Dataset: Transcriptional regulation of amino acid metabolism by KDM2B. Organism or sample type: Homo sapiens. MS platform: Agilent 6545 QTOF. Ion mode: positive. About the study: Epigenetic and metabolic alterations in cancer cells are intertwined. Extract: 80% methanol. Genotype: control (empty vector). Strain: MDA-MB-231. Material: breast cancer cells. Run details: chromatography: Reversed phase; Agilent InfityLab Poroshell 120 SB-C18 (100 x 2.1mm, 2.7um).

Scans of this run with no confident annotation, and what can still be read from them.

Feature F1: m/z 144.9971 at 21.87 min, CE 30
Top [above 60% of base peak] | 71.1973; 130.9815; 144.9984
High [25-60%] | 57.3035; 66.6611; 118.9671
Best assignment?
Likely inorganic or metal-containing ion. A better scan would help confirm this.

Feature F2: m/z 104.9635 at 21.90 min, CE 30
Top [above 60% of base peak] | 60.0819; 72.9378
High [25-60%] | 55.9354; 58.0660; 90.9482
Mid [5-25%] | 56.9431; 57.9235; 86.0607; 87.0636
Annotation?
Probably not a sample metabolite as such: iron adduct ion, FeCH5O2+.

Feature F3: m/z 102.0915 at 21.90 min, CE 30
Top [above 60% of base peak] | 74.0972 [C4H12N+ loss of CO]; 84.9605
High [25-60%] | 58.0660 [C3H8N+ loss of C2H4O]; 60.0453 [C2H6NO+ loss of C3H6]; 87.0682
Mid [5-25%] | 55.0552 [C4H7+ loss of CH5NO]; 56.0502 [C3H6N+ loss of C2H6O]; 57.0709 [C4H9+ loss of CH3NO]; 59.0498 [C3H7O+ loss of C2H5N]; 60.9286; 72.0818 [C4H10N+ loss of CH2O]; 84.0447
Identity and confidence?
Tentative composition C5H12NO+.

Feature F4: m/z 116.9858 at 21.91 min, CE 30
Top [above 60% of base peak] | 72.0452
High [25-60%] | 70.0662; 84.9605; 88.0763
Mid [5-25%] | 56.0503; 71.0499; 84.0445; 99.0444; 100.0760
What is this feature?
Mass differences fit CH4O to 84.9605. No confident formula. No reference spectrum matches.

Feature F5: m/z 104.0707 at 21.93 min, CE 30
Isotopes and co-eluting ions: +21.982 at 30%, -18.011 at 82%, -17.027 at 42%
Top [above 60% of base peak] | 58.0659 [C3H8N+ loss of CH2O2]; 60.0820 [C3H10N+ loss of CO2]; 72.9379
High [25-60%] | 56.9431; 72.0452 [C3H6NO+ loss of CH4O]; 86.0607 [C4H8NO+ loss of H2O]; 90.9482
Mid [5-25%] | 55.9350; 74.0608 [C3H8NO+ loss of CH2O]
Annotation?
Ion C4H10NO2+, likely [M+H]+ of C4H9NO2; structure open.

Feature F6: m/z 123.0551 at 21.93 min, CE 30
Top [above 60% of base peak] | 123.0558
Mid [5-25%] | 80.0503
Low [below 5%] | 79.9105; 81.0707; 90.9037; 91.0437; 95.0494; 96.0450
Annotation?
[M+H]+ of C6H6N2O; best candidate, uncertain: Nicotinamide, NC(=O)c1cccnc1.

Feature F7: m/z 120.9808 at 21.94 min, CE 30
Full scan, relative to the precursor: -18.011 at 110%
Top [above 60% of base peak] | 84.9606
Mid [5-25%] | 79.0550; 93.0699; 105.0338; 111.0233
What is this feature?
Probably not a sample metabolite as such: calcium adduct ion, CaC2H4NONa+.

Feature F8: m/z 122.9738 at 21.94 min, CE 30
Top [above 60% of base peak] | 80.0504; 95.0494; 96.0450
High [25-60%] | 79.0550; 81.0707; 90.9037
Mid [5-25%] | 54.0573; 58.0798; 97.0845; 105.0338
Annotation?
No confident formula. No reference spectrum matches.
